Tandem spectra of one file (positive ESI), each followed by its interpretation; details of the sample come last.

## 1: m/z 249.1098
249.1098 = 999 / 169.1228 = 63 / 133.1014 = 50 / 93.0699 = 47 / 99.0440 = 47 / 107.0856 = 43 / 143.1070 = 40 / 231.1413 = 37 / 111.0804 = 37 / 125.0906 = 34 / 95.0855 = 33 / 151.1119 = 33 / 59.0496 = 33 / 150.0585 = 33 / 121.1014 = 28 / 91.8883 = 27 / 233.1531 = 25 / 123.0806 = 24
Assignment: C12H18NaO4+; most likely C12H18O4 as [M+Na]+. No structure assigned. A better scan would help confirm this. Confidence 0.75. Elutes at 213 s.
Peak formulas, by exact mass: 59.0496 C3H7O+ loss of C9H11NaO3; 93.0699 C7H9+ loss of C5H9NaO4; 95.0855 C7H11+ loss of C5H7NaO4; 99.0440 C5H7O2+ loss of C7H11NaO2; 107.0856 C8H11+ loss of C4H7NaO4; 111.0804 C7H11O+ loss of C5H7NaO3; 121.1014 C9H13+ loss of C3H5NaO4; 123.0806 C8H11O+ loss of C4H7NaO3; 133.1014 C10H13+ loss of C2H5NaO4; 143.1070 C8H15O2+ loss of C4H3NaO2; 151.1119 C10H15O+ loss of C2H3NaO3; 169.1228 C10H17O2+ loss of C2HNaO2; 249.1098 C12H18NaO4+ (precursor)

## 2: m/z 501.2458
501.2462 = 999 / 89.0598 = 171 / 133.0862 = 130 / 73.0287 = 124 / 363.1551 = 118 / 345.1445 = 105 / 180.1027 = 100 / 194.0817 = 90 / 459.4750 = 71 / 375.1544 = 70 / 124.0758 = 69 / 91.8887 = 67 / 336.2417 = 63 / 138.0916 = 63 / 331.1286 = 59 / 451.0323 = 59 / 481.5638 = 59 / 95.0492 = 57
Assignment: Ion formula probably C26H38NaO8+. A better scan would help confirm this. Elutes at 214 s.

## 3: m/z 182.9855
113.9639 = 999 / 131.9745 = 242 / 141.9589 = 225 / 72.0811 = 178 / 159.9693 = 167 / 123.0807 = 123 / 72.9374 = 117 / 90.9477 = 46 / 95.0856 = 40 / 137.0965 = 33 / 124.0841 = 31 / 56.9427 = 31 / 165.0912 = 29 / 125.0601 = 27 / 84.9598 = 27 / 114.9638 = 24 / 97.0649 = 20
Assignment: Likely inorganic or metal-containing ion. Confidence 0.80. Elutes at 214 s.

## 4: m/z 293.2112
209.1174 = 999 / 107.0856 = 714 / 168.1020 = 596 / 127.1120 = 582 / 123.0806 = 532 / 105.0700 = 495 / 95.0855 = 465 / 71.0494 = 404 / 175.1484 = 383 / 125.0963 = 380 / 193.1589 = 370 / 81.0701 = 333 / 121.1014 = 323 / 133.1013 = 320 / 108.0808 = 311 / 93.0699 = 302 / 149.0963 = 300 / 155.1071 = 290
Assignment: C18H29O3+; most likely C18H28O3 as [M+H]+. No structure assigned. Confidence 0.76. Elutes at 214 s.
Peak formulas, by exact mass: 71.0494 C4H7O+; 81.0701 C6H9+; 93.0699 C7H9+; 95.0855 C7H11+ loss of C11H18O3; 105.0700 C8H9+ loss of C10H20O3; 107.0856 C8H11+ loss of C10H18O3; 121.1014 C9H13+ loss of C9H16O3; 123.0806 C8H11O+ loss of C10H18O2; 125.0963 C8H13O+ loss of C10H16O2; 127.1120 C8H15O+ loss of C10H14O2; 133.1013 C10H13+ loss of C8H16O3; 149.0963 C10H13O+ loss of C8H16O2; 155.1071 C9H15O2+ loss of C9H14O; 175.1484 C13H19+ loss of C5H10O3; 193.1589 C13H21O+ loss of C5H8O2; 209.1174 C12H17O3+ loss of C6H12

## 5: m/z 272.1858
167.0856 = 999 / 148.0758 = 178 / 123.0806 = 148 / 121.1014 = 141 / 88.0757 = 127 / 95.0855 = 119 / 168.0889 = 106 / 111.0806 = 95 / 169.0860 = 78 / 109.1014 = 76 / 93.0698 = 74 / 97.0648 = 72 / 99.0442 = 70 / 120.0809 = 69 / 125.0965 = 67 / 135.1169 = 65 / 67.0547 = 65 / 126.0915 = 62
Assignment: Ion formula probably C14H26NO4+. Much of the strong signal is not assigned to this ion. Elutes at 216 s.

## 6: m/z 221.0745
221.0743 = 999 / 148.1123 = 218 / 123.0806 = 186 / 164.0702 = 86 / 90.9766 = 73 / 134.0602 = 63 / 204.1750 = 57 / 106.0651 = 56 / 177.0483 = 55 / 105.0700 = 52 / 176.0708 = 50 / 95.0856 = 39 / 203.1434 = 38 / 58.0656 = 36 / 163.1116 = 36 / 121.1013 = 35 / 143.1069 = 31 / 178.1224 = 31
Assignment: Low-mass fragments fit 121.1013 C9H13+, 106.0651 C7H8N+, 105.0700 C8H9+, 95.0856 C7H11+. Elutes at 217 s.

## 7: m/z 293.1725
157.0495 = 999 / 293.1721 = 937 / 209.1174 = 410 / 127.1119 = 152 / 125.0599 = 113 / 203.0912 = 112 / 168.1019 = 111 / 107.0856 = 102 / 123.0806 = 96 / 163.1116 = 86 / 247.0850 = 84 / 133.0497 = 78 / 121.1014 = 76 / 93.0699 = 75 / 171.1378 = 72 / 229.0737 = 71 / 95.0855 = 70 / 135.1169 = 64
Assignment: Ion formula probably C15H26NaO4+. The call may need more than this one scan. Confidence 0.63. Elutes at 217 s.
Peak formulas, by exact mass: 93.0699 C7H9+; 95.0855 C7H11+ loss of C8H15NaO4; 107.0856 C8H11+ loss of C7H15NaO4; 121.1014 C9H13+ loss of C6H13NaO4; 123.0806 C8H11O+ loss of C7H15NaO3; 125.0599 C7H9O2+ loss of C8H17NaO2; 127.1119 C8H15O+ loss of C7H11NaO3; 133.0497 C5H9O4+ loss of C10H17Na; 135.1169 C10H15+ loss of C5H11NaO4; 157.0495 C7H9O4+ loss of C8H17Na; 163.1116 C11H15O+ loss of C4H11NaO3; 171.1378 C10H19O2+ loss of C5H7NaO2; 209.1174 C12H17O3+ loss of C3H9NaO; 293.1721 C15H26NaO4+ (precursor)

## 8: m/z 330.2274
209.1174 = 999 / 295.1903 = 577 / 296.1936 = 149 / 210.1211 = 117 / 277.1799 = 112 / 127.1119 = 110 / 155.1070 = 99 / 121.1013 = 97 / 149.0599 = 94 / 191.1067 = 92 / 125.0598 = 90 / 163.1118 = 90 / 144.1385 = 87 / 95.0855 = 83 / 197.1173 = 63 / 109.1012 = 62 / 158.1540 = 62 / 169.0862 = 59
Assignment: C17H32NO5+; most likely C17H28O5 as [M+NH4]+. No structure assigned. Much of the strong signal is not assigned to this ion. Elutes at 217 s.

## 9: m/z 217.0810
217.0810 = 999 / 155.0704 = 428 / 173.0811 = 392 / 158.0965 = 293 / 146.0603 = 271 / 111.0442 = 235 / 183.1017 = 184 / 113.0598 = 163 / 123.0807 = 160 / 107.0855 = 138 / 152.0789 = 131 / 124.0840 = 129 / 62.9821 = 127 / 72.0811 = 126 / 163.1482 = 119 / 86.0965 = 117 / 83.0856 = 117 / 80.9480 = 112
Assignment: Ion formula probably C8H13N2O5+. The call may need more than this one scan. Elutes at 218 s.

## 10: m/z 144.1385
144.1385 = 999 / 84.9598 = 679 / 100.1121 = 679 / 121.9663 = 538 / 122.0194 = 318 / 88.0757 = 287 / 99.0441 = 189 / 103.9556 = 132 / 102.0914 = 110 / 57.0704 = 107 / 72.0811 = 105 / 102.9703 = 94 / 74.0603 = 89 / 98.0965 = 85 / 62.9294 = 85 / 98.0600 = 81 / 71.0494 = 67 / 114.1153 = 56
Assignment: C8H18NO+; most likely C8H17NO as [M+H]+. No structure assigned. Elutes at 220 s.

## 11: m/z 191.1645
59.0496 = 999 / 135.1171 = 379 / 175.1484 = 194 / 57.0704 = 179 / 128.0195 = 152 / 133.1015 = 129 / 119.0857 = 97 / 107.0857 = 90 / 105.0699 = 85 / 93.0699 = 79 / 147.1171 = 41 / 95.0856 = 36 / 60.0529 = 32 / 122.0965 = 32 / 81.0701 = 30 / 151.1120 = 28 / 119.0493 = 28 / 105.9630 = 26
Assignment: C10H23O3+; most likely C10H22O3 as [M+H]+. No structure assigned. Class: Organooxygen compounds. Confidence 0.85. Elutes at 221 s.
Candidates for C10H22O3 [M+H]+, with the chance of each: 1-(1-butoxypropan-2-yloxy)propan-2-ol, CCCCOCC(C)OCC(C)O, p=0.17; none of these, p=0.83
Peak formulas, by exact mass: 57.0704 C4H9+ loss of C6H14O3; 59.0496 C3H7O+ loss of C7H16O2; 93.0699 C7H9+ loss of C3H14O3; 107.0857 C8H11+ loss of C2H12O3

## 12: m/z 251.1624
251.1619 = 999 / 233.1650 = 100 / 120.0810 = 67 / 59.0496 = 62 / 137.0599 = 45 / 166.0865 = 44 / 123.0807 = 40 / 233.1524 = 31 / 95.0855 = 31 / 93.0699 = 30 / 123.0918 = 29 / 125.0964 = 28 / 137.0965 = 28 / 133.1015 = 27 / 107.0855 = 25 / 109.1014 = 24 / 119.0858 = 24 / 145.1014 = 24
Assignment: Mass differences fit H2O to 233.1524. Low-mass fragments fit 125.0964 C8H13O+, 109.1014 C8H13+, 107.0855 C8H11+, 95.0855 C7H11+, 93.0699 C7H9+, 59.0496 C3H7O+. Elutes at 221 s.

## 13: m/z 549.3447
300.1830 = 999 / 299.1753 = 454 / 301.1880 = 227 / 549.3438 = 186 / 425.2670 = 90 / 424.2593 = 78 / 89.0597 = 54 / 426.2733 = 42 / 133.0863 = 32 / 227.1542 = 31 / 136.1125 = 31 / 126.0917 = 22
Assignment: C32H45N4O4+; most likely C32H44N4O4 as [M+H]+. No structure assigned. A better scan would help confirm this. Confidence 0.86. Elutes at 222 s.
Peak formulas, by exact mass: 299.1753 C18H23N2O2+; 300.1830 C18H24N2O2+•; 424.2593 C25H34N3O3+ loss of C7H11NO; 549.3438 C32H45N4O4+ (precursor)

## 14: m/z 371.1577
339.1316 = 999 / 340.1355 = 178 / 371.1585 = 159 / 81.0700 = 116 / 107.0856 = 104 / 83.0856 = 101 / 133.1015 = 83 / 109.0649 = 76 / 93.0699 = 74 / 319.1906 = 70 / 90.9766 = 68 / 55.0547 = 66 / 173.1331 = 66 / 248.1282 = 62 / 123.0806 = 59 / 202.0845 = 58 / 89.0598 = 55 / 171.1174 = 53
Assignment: C18H24N2NaO5+; most likely C18H24N2O5 as [M+Na]+. No structure assigned. Another ion of the same compound would help confirm this. Confidence 0.87. Elutes at 222 s.
Peak formulas, by exact mass: 55.0547 C4H7+; 81.0700 C6H9+; 83.0856 C6H11+; 93.0699 C7H9+; 107.0856 C8H11+; 109.0649 C7H9O+; 123.0806 C8H11O+; 133.1015 C10H13+; 171.1174 C13H15+; 173.1331 C13H17+ loss of C5H7N2NaO5; 202.0845 C10H13NNaO2+ loss of C8H11NO3; 248.1282 C14H18NO3+ loss of C4H6NNaO2; 339.1316 C17H20N2NaO4+ loss of CH4O; 371.1585 C18H24N2NaO5+ (precursor)

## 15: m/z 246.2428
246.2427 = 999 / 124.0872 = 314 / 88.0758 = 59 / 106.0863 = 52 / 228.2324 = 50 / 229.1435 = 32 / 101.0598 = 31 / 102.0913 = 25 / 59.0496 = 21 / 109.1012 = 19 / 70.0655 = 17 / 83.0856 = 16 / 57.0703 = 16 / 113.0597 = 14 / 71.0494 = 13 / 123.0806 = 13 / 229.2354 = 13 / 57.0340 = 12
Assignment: Ion formula C14H32NO2+; adduct and structure open. Elutes at 223 s.

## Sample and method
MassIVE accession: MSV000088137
